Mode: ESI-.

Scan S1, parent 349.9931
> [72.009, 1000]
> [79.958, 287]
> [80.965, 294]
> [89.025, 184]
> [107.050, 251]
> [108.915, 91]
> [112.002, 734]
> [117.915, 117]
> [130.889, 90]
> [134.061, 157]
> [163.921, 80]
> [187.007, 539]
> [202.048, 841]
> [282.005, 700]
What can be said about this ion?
By mass alone: 107.050 C7H7O-, 89.025 C3H5O3-, 72.009 C2H2NO2-. Commonly read as 89.025 (lactate), though other structures fit. No formula scored well. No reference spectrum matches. Collision energy 50.

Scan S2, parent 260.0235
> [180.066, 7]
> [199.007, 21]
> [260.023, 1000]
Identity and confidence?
Ion C9H10NO6S-, likely [M-H]- of C9H11NO6S; structure open. Collision energy 10.
Assigned peaks: 180.066: C9H10NO3- loss of SO3; 199.007: C8H7O4S- loss of CH3NO2; 260.023: precursor
Structure candidates for C9H11NO6S [M-H]-, most likely first: tyrosine O-sulfate, NC(Cc1ccc(OS(=O)(=O)O)cc1)C(=O)O, p=0.21; not listed, p=0.79

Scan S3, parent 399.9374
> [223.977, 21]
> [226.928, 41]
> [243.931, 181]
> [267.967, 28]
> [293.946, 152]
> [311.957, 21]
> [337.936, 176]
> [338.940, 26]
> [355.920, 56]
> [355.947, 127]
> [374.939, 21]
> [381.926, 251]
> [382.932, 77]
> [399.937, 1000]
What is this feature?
Reads as inorganic or metal-containing ion. Collision energy 10.

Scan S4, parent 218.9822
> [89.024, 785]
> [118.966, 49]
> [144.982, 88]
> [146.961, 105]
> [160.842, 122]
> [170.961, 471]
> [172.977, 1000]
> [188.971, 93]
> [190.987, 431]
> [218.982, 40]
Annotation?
Reads as inorganic or metal-containing ion. Collision energy 25.

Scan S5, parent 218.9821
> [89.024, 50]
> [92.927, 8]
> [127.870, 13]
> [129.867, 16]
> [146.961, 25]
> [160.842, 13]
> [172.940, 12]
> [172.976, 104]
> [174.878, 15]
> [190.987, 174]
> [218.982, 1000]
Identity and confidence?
Reads as inorganic or metal-containing ion. Collision energy 10.

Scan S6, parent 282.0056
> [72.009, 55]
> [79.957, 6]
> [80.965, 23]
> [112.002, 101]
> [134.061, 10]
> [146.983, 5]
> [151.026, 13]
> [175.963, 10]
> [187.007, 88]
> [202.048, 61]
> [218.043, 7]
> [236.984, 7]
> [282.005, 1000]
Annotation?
Ion C9H9NNaO6S-, likely [M+Na-2H]- of C9H11NO6S; structure open. Another ion of the same compound would help confirm this. Collision energy 25.
Assigned peaks: 72.009: C2H2NO2-; 80.965: HO3S-; 112.002: C2H3NNaO3-; 134.061: C8H8NO-; 175.963: C2H3NNaO5S-; 187.007: C7H7O4S- loss of C2H2NNaO2; 202.048: C9H9NNaO3- loss of SO3; 218.043: C9H9NNaO4- loss of O2S; 236.984: C8H6NaO5S- loss of CH3NO; 282.005: precursor

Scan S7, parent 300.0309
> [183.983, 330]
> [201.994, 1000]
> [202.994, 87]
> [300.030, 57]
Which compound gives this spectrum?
Formula candidates: C8H15NO7PS- (68% of fragment height). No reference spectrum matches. Collision energy 20.

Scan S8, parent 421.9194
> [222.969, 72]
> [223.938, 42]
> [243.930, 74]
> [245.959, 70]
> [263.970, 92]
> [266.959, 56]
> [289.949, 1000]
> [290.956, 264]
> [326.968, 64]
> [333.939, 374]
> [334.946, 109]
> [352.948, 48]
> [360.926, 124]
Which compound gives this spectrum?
Reads as inorganic or metal-containing ion. Collision energy 20.

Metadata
Source given for the study: Homo sapiens
Study: Recurrent unidentified spectra of human plasma (consensus spectra)
